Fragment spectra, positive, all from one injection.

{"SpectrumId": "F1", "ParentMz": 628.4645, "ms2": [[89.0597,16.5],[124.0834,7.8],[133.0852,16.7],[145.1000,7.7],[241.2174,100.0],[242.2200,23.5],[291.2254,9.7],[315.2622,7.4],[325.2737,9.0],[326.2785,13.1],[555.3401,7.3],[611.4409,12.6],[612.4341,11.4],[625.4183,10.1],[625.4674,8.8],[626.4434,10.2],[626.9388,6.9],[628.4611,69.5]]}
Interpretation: The ion is C31H66NO11+. A better scan would help confirm this. Observed at 6.6 min.

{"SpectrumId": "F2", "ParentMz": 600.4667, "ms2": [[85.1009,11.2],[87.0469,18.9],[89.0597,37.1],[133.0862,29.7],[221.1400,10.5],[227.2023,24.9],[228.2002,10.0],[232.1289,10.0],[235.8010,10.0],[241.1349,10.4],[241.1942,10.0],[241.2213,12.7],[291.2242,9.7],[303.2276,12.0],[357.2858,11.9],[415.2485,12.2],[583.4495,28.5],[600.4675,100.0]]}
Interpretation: The ion is C30H66NO10+. Observed at 6.6 min.

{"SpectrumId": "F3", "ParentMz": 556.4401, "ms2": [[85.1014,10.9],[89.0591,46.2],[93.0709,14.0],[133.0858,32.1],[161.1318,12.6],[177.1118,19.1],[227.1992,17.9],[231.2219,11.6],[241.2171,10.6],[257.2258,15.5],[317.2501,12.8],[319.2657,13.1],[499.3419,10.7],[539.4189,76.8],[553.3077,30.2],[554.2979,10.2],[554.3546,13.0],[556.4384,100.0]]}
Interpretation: Ion C28H62NO9+, likely [M+NH4]+ of C28H58O9; structure open. Observed at 6.6 min.

{"SpectrumId": "F4", "ParentMz": 725.3715, "ms2": [[87.0439,4.5,"C4H7O2+"],[173.1343,4.5],[199.1703,10.1],[227.1977,4.0],[253.2154,11.5,"C16H29O2+"],[283.2428,7.7,"C21H31+"],[325.2761,4.0],[343.2664,4.5],[425.2672,9.4,"C25H38NaO4+"],[485.2892,10.4,"C27H42NaO6+"],[545.3067,9.1,"C29H46NaO8+"],[605.3303,12.4],[606.3331,5.5],[663.3731,11.0,"C34H56NaO11+"],[665.3481,30.9,"C33H54NaO12+"],[666.3528,9.2],[723.3898,29.4],[725.3708,100.0,"precursor"]]}
Interpretation: Best ion formula, uncertain: C35H58NaO14+. A better scan would help confirm this. Observed at 6.6 min.

{"SpectrumId": "F5", "ParentMz": 468.3902, "ms2": [[89.0588,24.8],[107.0850,11.4,"C8H11+"],[121.0974,9.1],[133.0854,22.9],[177.1107,10.5],[205.1960,17.4],[231.2124,7.3],[241.2045,7.3],[257.2493,13.7],[283.1768,15.0],[345.2473,8.0],[407.2415,6.9],[451.2967,7.7],[451.3635,100.0,"C24H51O7+"],[452.3666,26.0],[466.2894,18.8],[466.3307,20.1],[468.3887,40.7,"precursor"]]}
Interpretation: Ion C24H54NO7+, likely [M+NH4]+ of C24H50O7; structure open. A better scan would help confirm this. Observed at 6.6 min.
Candidates for C24H50O7 [M+NH4]+, with the chance of each: Hexaethylene glycol monododecyl ether, CCCCCCCCCCCCOCCOCCOCCOCCOCCOCCO 24%; something else 76%

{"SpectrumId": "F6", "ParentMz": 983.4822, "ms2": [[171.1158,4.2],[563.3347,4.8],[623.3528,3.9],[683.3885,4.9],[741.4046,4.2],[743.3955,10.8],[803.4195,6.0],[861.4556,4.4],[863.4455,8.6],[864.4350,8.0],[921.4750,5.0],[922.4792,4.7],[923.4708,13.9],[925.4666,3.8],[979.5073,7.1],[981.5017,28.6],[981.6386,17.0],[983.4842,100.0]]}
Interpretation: The ion is C47H76NaO20+. A better scan would help confirm this. Observed at 6.6 min.

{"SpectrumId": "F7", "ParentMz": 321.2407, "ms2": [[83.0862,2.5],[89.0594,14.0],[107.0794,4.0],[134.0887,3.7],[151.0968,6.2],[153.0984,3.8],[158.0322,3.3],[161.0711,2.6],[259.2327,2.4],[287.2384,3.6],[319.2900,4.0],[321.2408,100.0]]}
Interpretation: Best ion formula, uncertain: C18H34NaO3+. A better scan would help confirm this. Observed at 6.6 min.

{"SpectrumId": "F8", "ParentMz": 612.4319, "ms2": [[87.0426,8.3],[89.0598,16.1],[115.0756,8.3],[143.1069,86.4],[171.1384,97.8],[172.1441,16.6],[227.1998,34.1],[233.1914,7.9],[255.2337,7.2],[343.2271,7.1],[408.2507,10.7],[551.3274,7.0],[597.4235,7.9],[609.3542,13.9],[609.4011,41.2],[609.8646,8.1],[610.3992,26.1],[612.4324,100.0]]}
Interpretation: Low-mass fragments fit 171.1384 C10H19O2+, 143.1069 C8H15O2+, 115.0756 C6H11O2+, 89.0598 C4H9O2+. Observed at 6.6 min.

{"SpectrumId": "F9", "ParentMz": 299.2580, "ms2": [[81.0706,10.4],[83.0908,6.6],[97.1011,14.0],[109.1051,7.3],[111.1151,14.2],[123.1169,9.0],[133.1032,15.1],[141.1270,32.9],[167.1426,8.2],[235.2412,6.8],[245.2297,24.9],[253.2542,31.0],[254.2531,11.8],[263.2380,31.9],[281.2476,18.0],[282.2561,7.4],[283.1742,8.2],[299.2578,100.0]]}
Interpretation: The ion is C18H35O3+. Observed at 6.6 min.

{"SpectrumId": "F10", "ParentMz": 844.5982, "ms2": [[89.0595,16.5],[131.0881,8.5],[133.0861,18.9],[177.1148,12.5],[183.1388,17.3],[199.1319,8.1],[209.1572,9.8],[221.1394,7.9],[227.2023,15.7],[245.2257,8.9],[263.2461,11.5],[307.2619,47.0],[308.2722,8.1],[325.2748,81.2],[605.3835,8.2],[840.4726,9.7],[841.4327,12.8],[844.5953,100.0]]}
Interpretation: Low-mass fragments fit 89.0595 C4H9O2+. Observed at 6.6 min.

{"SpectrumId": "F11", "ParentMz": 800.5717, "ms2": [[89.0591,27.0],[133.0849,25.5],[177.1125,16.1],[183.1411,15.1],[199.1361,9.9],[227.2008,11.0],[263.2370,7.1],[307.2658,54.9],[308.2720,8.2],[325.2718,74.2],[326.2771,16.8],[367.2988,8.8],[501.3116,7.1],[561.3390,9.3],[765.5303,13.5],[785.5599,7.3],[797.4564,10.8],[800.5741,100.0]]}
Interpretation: Best ion formula, uncertain: C48H79O9+. What was isolated is the M+1 isotope of that ion. Observed at 6.6 min.

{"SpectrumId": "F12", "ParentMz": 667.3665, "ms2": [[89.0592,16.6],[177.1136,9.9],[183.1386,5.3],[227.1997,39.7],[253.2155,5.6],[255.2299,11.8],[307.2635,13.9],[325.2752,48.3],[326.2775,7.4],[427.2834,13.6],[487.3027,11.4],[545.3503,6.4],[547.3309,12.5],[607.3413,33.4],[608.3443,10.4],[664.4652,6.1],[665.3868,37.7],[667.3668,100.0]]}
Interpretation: Losses from the precursor: C6H12O6 to 487.3027. Low-mass fragments fit 89.0592 C4H9O2+. Observed at 6.7 min.

{"SpectrumId": "F13", "ParentMz": 495.2928, "ms2": [[107.0865,3.0],[109.1038,3.7],[137.1326,3.2,"C10H17+"],[233.2257,3.0,"C17H29+"],[241.2171,4.8,"C15H29O2+"],[255.2314,3.4,"C16H31O2+"],[315.2279,4.1,"C19H32NaO2+"],[317.2878,3.0],[325.2740,3.8,"C20H37O3+"],[373.2639,3.0],[375.2523,14.1,"C23H35O4+"],[376.2537,6.2],[433.3022,3.9],[435.2719,15.8,"C23H40NaO6+"],[436.2836,8.6,"C25H40O6+•"],[492.3570,3.3],[493.3091,7.6],[495.2917,100.0,"precursor"]]}
Interpretation: Best ion formula, uncertain: C25H44NaO8+. Observed at 6.7 min.

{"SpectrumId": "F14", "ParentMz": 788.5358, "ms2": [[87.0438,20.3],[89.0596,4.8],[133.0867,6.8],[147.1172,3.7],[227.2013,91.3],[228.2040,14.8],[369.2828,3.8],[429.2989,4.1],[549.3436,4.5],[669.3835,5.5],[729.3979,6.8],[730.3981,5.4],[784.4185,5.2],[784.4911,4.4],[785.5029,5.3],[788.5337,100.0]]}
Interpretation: Low-mass fragments fit 89.0596 C4H9O2+, 87.0438 C4H7O2+. Observed at 6.7 min.

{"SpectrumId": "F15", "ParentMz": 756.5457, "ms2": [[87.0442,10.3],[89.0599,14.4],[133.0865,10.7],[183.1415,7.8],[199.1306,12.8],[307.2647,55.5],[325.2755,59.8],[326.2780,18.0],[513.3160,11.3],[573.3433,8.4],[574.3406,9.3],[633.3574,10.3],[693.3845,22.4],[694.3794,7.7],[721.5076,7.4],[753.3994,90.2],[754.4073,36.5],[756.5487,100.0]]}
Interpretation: Best ion formula, uncertain: C38H78NO13+. Observed at 6.7 min.

{"SpectrumId": "F16", "ParentMz": 712.5182, "ms2": [[89.0605,16.6,"C4H9O2+"],[133.0861,27.6],[163.1476,6.9,"C12H19+"],[177.1136,10.2],[183.1394,17.0],[199.1321,11.8,"C11H19O3+"],[227.1969,16.2],[245.2319,6.3],[253.2171,9.3,"C16H29O2+"],[265.1649,6.6,"C12H25O6+"],[307.2628,56.0,"C20H35O2+"],[308.2653,17.1],[325.2766,68.7,"C23H35N+•"],[326.2769,17.3],[351.2874,6.1,"C22H39O3+"],[677.4855,10.5,"C36H69O11+"],[695.4908,8.6,"C36H71O12+"],[712.5195,100.0,"precursor"]]}
Interpretation: Best ion formula, uncertain: C36H74NO12+. A better scan would help confirm this. Observed at 6.7 min.

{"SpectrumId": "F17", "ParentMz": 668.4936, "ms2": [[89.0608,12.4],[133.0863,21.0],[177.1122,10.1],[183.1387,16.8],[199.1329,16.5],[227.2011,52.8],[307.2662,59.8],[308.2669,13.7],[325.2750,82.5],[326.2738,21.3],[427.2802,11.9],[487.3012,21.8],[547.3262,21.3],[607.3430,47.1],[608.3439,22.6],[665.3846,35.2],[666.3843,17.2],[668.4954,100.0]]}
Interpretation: Best ion formula, uncertain: C34H70NO11+. The call may need more than this one scan. Observed at 6.7 min.

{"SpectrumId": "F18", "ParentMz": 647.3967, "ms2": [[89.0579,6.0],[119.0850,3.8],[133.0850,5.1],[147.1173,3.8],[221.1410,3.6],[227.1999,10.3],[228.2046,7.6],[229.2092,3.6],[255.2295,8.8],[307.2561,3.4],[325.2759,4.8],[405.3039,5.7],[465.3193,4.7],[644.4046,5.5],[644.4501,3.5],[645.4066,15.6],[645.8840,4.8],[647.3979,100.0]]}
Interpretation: Low-mass fragments fit 147.1173 C11H15+, 119.0850 C9H11+. Observed at 6.7 min.

{"SpectrumId": "F19", "ParentMz": 744.5099, "ms2": [[87.0433,19.1,"C4H7O2+"],[133.0876,5.2],[227.2012,94.5,"C14H27O2+"],[228.2053,10.0],[671.4012,4.2],[744.5117,100.0,"precursor"]]}
Interpretation: [M+NH4]+ of C36H70O14; a weak lead is CCCCCCCCCCCC(=O)OCCOCCOCCOCCOCCOCCOCCOCCOCCOCCOCCOC(C)=O or something close to it. A better scan would help confirm this. Observed at 6.7 min.
Candidates for C36H70O14 [M+NH4]+, with the chance of each: CCCCCCCCCCCC(=O)OCCOCCOCCOCCOCCOCCOCCOCCOCCOCCOCCOC(C)=O 53%; CCCCCCCCCCCC(=O)OCCOCCOCCOCCOCCOCCOCCOCCOCCOCCOCCC(=O)OC 3%; something else 44%

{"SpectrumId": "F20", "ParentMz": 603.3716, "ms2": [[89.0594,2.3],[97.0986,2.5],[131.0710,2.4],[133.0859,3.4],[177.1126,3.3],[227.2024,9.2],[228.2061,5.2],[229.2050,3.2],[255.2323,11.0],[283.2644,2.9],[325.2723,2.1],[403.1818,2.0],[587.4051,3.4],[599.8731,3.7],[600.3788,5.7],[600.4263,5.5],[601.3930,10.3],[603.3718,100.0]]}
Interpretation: Best ion formula, uncertain: C29H56NaO11+. This ion alone may not settle the call. Observed at 6.7 min.

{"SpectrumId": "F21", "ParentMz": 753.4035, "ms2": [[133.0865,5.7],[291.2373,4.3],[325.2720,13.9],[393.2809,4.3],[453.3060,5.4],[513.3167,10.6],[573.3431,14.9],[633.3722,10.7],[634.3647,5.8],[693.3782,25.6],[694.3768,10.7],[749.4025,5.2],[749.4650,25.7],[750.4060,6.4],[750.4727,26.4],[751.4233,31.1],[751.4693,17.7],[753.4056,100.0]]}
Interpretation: Losses from the precursor: C2H4O2 to 693.3782. Observed at 6.7 min.

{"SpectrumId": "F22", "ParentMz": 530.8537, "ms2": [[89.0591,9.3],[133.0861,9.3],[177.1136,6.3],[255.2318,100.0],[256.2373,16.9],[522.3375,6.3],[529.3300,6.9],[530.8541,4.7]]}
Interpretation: Low-mass fragments fit 89.0591 C4H9O2+. Observed at 6.7 min.

{"SpectrumId": "F23", "ParentMz": 950.6616, "ms2": [[89.0597,8.0,"C4H9O2+"],[133.0871,7.3],[177.1107,4.4],[255.2329,100.0,"C16H31O2+"],[256.2372,17.7],[950.6608,79.6,"precursor"]]}
Interpretation: [M+NH4]+ of C46H92O18; probably CCCCCCCCCCCCCC(=O)OCCOCCOCCOCCOCCOCCOCCOCCOCCOCCOCCOCCOCCOCCOCCOCCO or a near isomer. Likely class: Fatty Acyls. Observed at 6.7 min.
Candidates for C46H92O18 [M+NH4]+, with the chance of each: CCCCCCCCCCCCCC(=O)OCCOCCOCCOCCOCCOCCOCCOCCOCCOCCOCCOCCOCCOCCOCCOCCO 74%; something else 26%

{"SpectrumId": "F24", "ParentMz": 656.4578, "ms2": [[87.0442,28.5,"C4H7O2+"],[89.0584,4.8],[133.0839,4.6],[227.2012,100.0,"C14H27O2+"],[228.2056,15.2],[656.4566,68.3,"precursor"]]}
Interpretation: [M+NH4]+ of C32H62O12; a weak lead is CCCCCCCCCCCC(=O)OCCOCCOCCOCCOCCOCCOCCOCCOCCOC(C)=O or something close to it. Observed at 6.7 min.
Candidates for C32H62O12 [M+NH4]+, with the chance of each: CCCCCCCCCCCC(=O)OCCOCCOCCOCCOCCOCCOCCOCCOCCOC(C)=O 70%; something else 30%

{"SpectrumId": "F25", "ParentMz": 906.6362, "ms2": [[89.0602,4.8,"C4H9O2+"],[133.0865,8.2],[255.2325,100.0,"C16H31O2+"],[256.2358,16.2],[906.6357,68.5,"precursor"]]}
Interpretation: [M+NH4]+ of C44H88O17; probably CCCCCCCCCCCCCC(=O)OCCOCCOCCOCCOCCOCCOCCOCCOCCOCCOCCOCCOCCOCCOCCO or a near isomer. Observed at 6.8 min.
Candidates for C44H88O17 [M+NH4]+, with the chance of each: CCCCCCCCCCCCCC(=O)OCCOCCOCCOCCOCCOCCOCCOCCOCCOCCOCCOCCOCCOCCOCCO 78%; something else 22%

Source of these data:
Sample origin: Homo sapiens
Mass spectrometer: maXis impact HD
Method: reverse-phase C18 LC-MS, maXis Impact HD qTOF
Material: stool (fecal swab)
Extract: 90% ethanol-water
Title: American Gut Phase 1 - Metabolomics
MassIVE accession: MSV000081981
